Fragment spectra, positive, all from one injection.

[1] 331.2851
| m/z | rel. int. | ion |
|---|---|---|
| 55.055 | 74 | C4H7+ |
| 57.070 | 23 | C4H9+ |
| 67.054 | 52 | C5H7+ |
| 69.070 | 100 | C5H9+ |
| 79.054 | 22 | C6H7+ |
| 81.070 | 81 | C6H9+ |
| 83.086 | 75 | C6H11+ |
| 91.054 | 18 | C7H7+ |
| 93.070 | 32 | C7H9+ |
| 95.086 | 82 | C7H11+ |
| 97.101 | 56 | C7H13+ |
| 107.085 | 28 | C8H11+ |
| 109.101 | 45 | C8H13+ |
| 111.117 | 24 | C8H15+ |
| 119.086 | 18 | C9H11+ |
| 121.101 | 39 | C9H13+ |
| 135.117 | 20 | C10H15+ |
| 147.117 | 17 | C11H15+ |
| 149.133 | 18 | C11H17+ |
| 245.226 | 44 | C18H29+ |
| 263.237 | 55 | C18H31O+ |
| 281.248 | 43 | C18H33O2+ |
Assignment: [M+H]+ of C19H38O4; a weak lead is methyl 10,18-dihydroxyoctadecanoate, COC(=O)CCCCCCCCC(O)CCCCCCCCO or something close to it. Estimated probability 0.51. Elutes at 6.9 min.
Possible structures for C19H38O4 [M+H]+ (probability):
  methyl 9,18-dihydroxyoctadecanoate, COC(=O)CCCCCCCC(O)CCCCCCCCCO 18%
  methyl 10,18-dihydroxyoctadecanoate, COC(=O)CCCCCCCCC(O)CCCCCCCCO 16%
  methyl 9,10-dihydroxyoctadecanoate, CCCCCCCCC(O)C(O)CCCCCCCC(=O)OC 4%
  none of these 62%

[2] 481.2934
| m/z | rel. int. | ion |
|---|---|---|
| 55.055 | 9 | C4H7+ |
| 57.034 | 8 | C3H5O+ |
| 67.054 | 15 | C5H7+ |
| 69.070 | 10 | C5H9+ |
| 81.070 | 19 | C6H9+ |
| 83.086 | 9 | C6H11+ |
| 84.081 | 5 |  |
| 91.054 | 7 | C7H7+ |
| 93.070 | 8 | C7H9+ |
| 95.086 | 17 | C7H11+ |
| 98.984 | 100 | H4O4P+ |
| 105.070 | 6 | C8H9+ |
| 107.086 | 6 | C8H11+ |
| 109.102 | 13 | C8H13+ |
| 119.086 | 6 | C9H11+ |
| 121.101 | 6 | C9H13+ |
| 126.022 | 13 |  |
| 149.097 | 14 | C10H13O+ |
| 155.011 | 82 | C3H8O5P+ |
| 173.021 | 21 | C3H10O6P+ |
| 229.048 | 16 | C6H14O7P+ |
| 463.271 | 8 |  |
Assignment: A weak lead: LPG O-17:2, C23H45O8P, [M+H]+. Estimated probability 0.54. Elutes at 7.0 min.

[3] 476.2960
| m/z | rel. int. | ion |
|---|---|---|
| 67.054 | 6 | C5H7+ |
| 70.065 | 23 | C4H8N+ |
| 71.049 | 25 | C4H7O+ |
| 81.070 | 9 | C6H9+ |
| 90.037 | 11 | C3H8NS+ |
| 93.070 | 8 | C7H9+ |
| 95.086 | 9 | C7H11+ |
| 101.042 | 11 | C5H9S+ |
| 118.069 | 25 | C5H12NS+ |
| 119.053 | 12 | C5H11OS+ |
| 130.065 | 22 | C9H8N+ |
| 132.081 | 23 | C9H10N+ |
| 136.079 | 89 | C5H14NOS+ |
| 149.096 | 11 | C10H13O+ |
| 151.075 | 15 | C9H11O2+ |
| 159.092 | 100 | C10H11N2+ |
| 170.060 | 7 |  |
| 187.087 | 10 | C11H11N2O+ |
| 191.107 | 8 | C12H15O2+ |
| 313.227 | 14 | C20H29N2O+ |
| 341.224 | 11 | C21H29N2O2+ |
| 458.283 | 23 | C26H40N3O2S+ |
Assignment: Likely formula C26H41N3O3S ([M+H]+, ion C26H42N3O3S+). Class: Carboxylic acids and derivatives. Estimated probability 0.84. Elutes at 7.0 min.
Possible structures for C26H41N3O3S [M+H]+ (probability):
  CCCCCCCCCC(=O)NC(Cc1c[nH]c2ccccc12)C(=O)NC(CO)CCSC (in silico) 18%
  none of these 82%

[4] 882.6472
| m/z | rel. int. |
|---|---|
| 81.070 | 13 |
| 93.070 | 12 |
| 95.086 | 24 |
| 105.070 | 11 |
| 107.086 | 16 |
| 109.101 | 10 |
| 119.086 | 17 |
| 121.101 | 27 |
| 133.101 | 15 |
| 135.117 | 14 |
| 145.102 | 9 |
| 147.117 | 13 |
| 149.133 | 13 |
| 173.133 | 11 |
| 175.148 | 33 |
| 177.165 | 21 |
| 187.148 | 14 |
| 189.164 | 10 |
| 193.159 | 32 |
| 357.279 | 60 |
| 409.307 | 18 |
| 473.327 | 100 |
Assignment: By mass alone: 173.133 C13H17+, 149.133 C11H17+, 147.117 C11H15+, 145.102 C11H13+, 135.117 C10H15+, 133.101 C10H13+, 121.101 C9H13+, 119.086 C9H11+, 109.101 C8H13+, 107.086 C8H11+, 105.070 C8H9+, 95.086 C7H11+, 93.070 C7H9+, 81.070 C6H9+. No confident formula. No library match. Elutes at 7.0 min.

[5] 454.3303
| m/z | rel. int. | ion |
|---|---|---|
| 55.055 | 2 |  |
| 57.070 | 4 | C4H9+ |
| 60.081 | 11 | C3H10N+ |
| 67.054 | 3 |  |
| 69.070 | 3 |  |
| 71.073 | 4 |  |
| 71.086 | 2 |  |
| 81.070 | 5 | C6H9+ |
| 86.097 | 28 | C5H12N+ |
| 93.070 | 2 |  |
| 95.086 | 4 | C7H11+ |
| 98.984 | 6 | H4O4P+ |
| 104.107 | 100 | C5H14NO+ |
| 109.102 | 3 |  |
| 123.044 | 6 | C7H7O2+ |
| 125.000 | 15 | C2H6O4P+ |
| 155.010 | 6 | C3H8O5P+ |
| 184.074 | 14 | C5H15NO4P+ |
| 282.278 | 3 |  |
| 299.259 | 5 | C18H35O3+ |
| 339.290 | 3 |  |
| 454.329 | 30 | C22H49NO6P+ precursor |
Assignment: Likely the lipid LPC O-14:0 (C22H48NO6P, [M+H]+). Estimated probability 0.78. Elutes at 7.0 min.

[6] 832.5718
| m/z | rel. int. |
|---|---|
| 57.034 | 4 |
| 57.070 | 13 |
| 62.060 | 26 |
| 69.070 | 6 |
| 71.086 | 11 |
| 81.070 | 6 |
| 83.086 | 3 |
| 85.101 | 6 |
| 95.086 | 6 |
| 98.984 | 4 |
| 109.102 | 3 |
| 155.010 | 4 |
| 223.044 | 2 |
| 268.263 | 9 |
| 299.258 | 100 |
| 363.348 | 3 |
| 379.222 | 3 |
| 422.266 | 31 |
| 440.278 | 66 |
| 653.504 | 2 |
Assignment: By mass alone: 95.086 C7H11+, 85.101 C6H13+, 81.070 C6H9+, 71.086 C5H11+, 69.070 C5H9+, 62.060 C2H8NO+, 57.070 C4H9+. No confident formula. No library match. Elutes at 7.0 min.

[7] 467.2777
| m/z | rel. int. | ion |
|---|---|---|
| 55.055 | 7 | C4H7+ |
| 57.034 | 15 | C3H5O+ |
| 57.070 | 40 | C4H9+ |
| 58.065 | 10 |  |
| 67.054 | 12 | C5H7+ |
| 69.070 | 11 | C5H9+ |
| 71.086 | 29 | C5H11+ |
| 81.070 | 19 | C6H9+ |
| 83.086 | 13 | C6H11+ |
| 85.101 | 13 | C6H13+ |
| 95.086 | 22 | C7H11+ |
| 97.101 | 6 | C7H13+ |
| 98.984 | 80 | H4O4P+ |
| 104.107 | 9 |  |
| 109.101 | 11 | C8H13+ |
| 123.117 | 5 | C9H15+ |
| 155.011 | 81 | C3H8O5P+ |
| 173.021 | 10 | C3H10O6P+ |
| 229.047 | 9 | C6H14O7P+ |
| 239.237 | 4 | C16H31O+ |
| 313.274 | 100 | C19H37O3+ |
| 449.266 | 16 | C22H42O7P+ |
Assignment: Ion formula probably C22H44O8P+. Estimated probability 0.68. Elutes at 7.0 min.

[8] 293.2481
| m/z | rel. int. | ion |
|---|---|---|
| 55.055 | 12 | C4H7+ |
| 67.054 | 87 | C5H7+ |
| 69.070 | 13 | C5H9+ |
| 79.054 | 14 | C6H7+ |
| 81.070 | 100 | C6H9+ |
| 83.086 | 9 | C6H11+ |
| 91.054 | 8 | C7H7+ |
| 93.070 | 13 | C7H9+ |
| 95.086 | 87 | C7H11+ |
| 107.086 | 11 | C8H11+ |
| 109.101 | 39 | C8H13+ |
| 119.086 | 7 | C9H11+ |
| 121.101 | 15 | C9H13+ |
| 123.117 | 18 | C9H15+ |
| 133.102 | 8 | C10H13+ |
| 135.117 | 9 | C10H15+ |
| 137.133 | 9 | C10H17+ |
| 147.117 | 11 | C11H15+ |
| 161.133 | 9 | C12H17+ |
| 243.211 | 13 | C18H27+ |
| 261.222 | 16 | C18H29O+ |
| 293.248 | 17 | C19H33O2+ precursor |
Assignment: A weak lead: FA 18:3 methyl ester, C19H32O2, [M+H]+. Estimated probability 0.59. Elutes at 7.0 min.

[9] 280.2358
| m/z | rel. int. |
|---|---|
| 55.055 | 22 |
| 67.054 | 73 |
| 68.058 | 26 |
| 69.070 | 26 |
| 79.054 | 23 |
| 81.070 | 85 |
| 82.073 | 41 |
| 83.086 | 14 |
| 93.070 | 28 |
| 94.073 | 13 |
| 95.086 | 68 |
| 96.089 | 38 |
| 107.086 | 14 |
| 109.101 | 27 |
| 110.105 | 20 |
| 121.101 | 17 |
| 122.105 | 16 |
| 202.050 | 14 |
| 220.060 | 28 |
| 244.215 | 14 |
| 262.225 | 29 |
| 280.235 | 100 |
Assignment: The ion is C18H31O2+. Class: Fatty Acyls. What was isolated is the M+1 isotope of that ion. Estimated probability 0.98. Elutes at 7.1 min.

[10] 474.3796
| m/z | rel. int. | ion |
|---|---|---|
| 60.081 | 10 | C3H10N+ |
| 73.029 | 6 | C3H5O2+ |
| 86.097 | 6 | C5H12N+ |
| 104.107 | 100 | C5H14NO+ |
| 128.107 | 2 |  |
| 132.102 | 12 | C6H14NO2+ |
| 438.301 | 8 |  |
| 456.312 | 2 |  |
| 474.380 | 58 | C26H52NO6+ precursor |
Assignment: Ion formula probably C26H52NO6+. Estimated probability 0.89. Elutes at 7.1 min.

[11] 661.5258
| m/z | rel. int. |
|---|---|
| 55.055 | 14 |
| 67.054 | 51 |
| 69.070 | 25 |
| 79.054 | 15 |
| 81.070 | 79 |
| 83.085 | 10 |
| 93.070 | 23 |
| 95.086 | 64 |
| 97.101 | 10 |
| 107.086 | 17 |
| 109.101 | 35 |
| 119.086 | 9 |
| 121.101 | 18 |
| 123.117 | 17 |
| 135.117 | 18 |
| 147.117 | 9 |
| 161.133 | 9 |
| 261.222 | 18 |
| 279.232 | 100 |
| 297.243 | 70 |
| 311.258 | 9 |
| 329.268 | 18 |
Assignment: Candidate ion formulas, none certain: C37H73O9+ (100% of fragment height). If right, neutral C37H72O9, [M+H]+. Under C37H73O9+: peaks explained: 329.268 C19H37O4+, 311.258 C19H35O3+, 297.243 C18H33O3+, 279.232 C18H31O2+, 261.222 C18H29O+, 161.133 C12H17+, 147.117 C11H15+, 135.117 C10H15+, 123.117 C9H15+, 121.101 C9H13+, 119.086 C9H11+, 109.101 C8H13+, 107.086 C8H11+, 97.101 C7H13+, 95.086 C7H11+, 93.070 C7H9+, 83.085 C6H11+, 81.070 C6H9+, 79.054 C6H7+, 69.070 C5H9+, 67.054 C5H7+, 55.055 C4H7+. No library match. Elutes at 7.1 min.

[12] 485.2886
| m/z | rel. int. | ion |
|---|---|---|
| 55.055 | 4 |  |
| 57.034 | 6 | C3H5O+ |
| 57.070 | 27 | C4H9+ |
| 67.054 | 5 | C5H7+ |
| 69.070 | 5 | C5H9+ |
| 71.086 | 17 | C5H11+ |
| 81.070 | 7 | C6H9+ |
| 83.086 | 5 | C6H11+ |
| 84.081 | 2 |  |
| 85.101 | 8 | C6H13+ |
| 95.086 | 10 | C7H11+ |
| 97.101 | 3 |  |
| 98.984 | 17 | H4O4P+ |
| 109.101 | 5 | C8H13+ |
| 155.011 | 12 | C3H8O5P+ |
| 188.071 | 2 |  |
| 239.237 | 2 |  |
| 313.274 | 100 | C19H37O3+ |
| 449.265 | 7 | C22H42O7P+ |
Assignment: A weak lead: LPG 16:0, C22H45O9P, [M+H]+. Estimated probability 0.67. Elutes at 7.2 min.

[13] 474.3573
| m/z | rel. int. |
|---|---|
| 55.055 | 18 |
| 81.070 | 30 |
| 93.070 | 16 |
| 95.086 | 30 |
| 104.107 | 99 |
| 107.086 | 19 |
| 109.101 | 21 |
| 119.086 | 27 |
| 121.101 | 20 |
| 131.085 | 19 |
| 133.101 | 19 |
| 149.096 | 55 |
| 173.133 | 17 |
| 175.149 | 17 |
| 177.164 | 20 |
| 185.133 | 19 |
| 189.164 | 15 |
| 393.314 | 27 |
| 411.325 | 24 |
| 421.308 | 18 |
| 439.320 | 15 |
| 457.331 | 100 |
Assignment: Precursor loses NH3 to 457.331, H2O + NH3 to 439.320. Candidate ion formulas, none certain: C29H48NO4+ (96% of fragment height). Under C29H48NO4+: fragments: 457.331 C29H45O4+, 439.320 C29H43O3+, 411.325 C28H43O2+, 393.314 C28H41O+, 189.164 C14H21+, 185.133 C14H17+, 177.164 C13H21+, 175.149 C13H19+, 173.133 C13H17+, 149.096 C10H13O+, 133.101 C10H13+, 131.085 C10H11+, 121.101 C9H13+, 119.086 C9H11+, 109.101 C8H13+, 107.086 C8H11+, 95.086 C7H11+, 93.070 C7H9+, 81.070 C6H9+, 55.055 C4H7+. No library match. Elutes at 7.2 min.

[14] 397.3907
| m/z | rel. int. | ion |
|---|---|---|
| 55.055 | 3 | C4H7+ |
| 57.070 | 14 | C4H9+ |
| 67.054 | 3 | C5H7+ |
| 69.070 | 4 | C5H9+ |
| 70.065 | 3 | C4H8N+ |
| 71.086 | 9 | C5H11+ |
| 72.081 | 36 | C4H10N+ |
| 81.070 | 5 | C6H9+ |
| 83.086 | 2 | C6H11+ |
| 85.101 | 5 | C6H13+ |
| 88.039 | 2 |  |
| 93.070 | 2 | C7H9+ |
| 95.086 | 5 | C7H11+ |
| 97.076 | 9 | C5H9N2+ |
| 109.101 | 3 | C8H13+ |
| 114.103 | 31 | C5H12N3+ |
| 115.087 | 3 | C5H11N2O+ |
| 128.107 | 3 | C7H14NO+ |
| 337.358 | 12 | C22H45N2+ |
| 338.342 | 24 | C22H44NO+ |
| 380.364 | 6 | C23H46N3O+ |
| 397.390 | 100 | C23H49N4O+ precursor |
Assignment: [M+H]+ of C23H48N4O; a weak lead is 5-(diaminomethylideneamino)-N-heptadecylpentanamide, CCCCCCCCCCCCCCCCCNC(=O)CCCCN=C(N)N or something close to it. Estimated probability 0.52. Elutes at 7.2 min.

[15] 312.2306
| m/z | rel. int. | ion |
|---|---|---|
| 55.055 | 5 | C4H7+ |
| 57.070 | 5 | C4H9+ |
| 67.054 | 19 | C5H7+ |
| 68.058 | 4 |  |
| 69.070 | 6 | C5H9+ |
| 71.049 | 6 | C4H7O+ |
| 79.054 | 5 | C6H7+ |
| 81.070 | 21 | C6H9+ |
| 82.073 | 7 |  |
| 83.086 | 4 |  |
| 85.065 | 4 | C5H9O+ |
| 93.070 | 6 | C7H9+ |
| 95.086 | 22 | C7H11+ |
| 96.089 | 6 |  |
| 98.984 | 100 | H4O4P+ |
| 109.101 | 10 | C8H13+ |
| 110.105 | 4 |  |
| 135.117 | 4 | C10H15+ |
| 155.047 | 16 | C4H12O4P+ |
| 211.110 | 13 | C8H20O4P+ |
| 267.172 | 13 | C12H28O4P+ |
| 280.235 | 5 |  |
Assignment: Ion formula probably C14H35NO4P+. Estimated probability 0.68. Elutes at 7.2 min.

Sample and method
Sample origin: Mus musculus
Acquired on: Q Exactive
Material: feces
Strain: C57BL/6J
Method: Q Exactive
Dataset: Hyperglycemic Gut Antibiotic Resilience
Tags: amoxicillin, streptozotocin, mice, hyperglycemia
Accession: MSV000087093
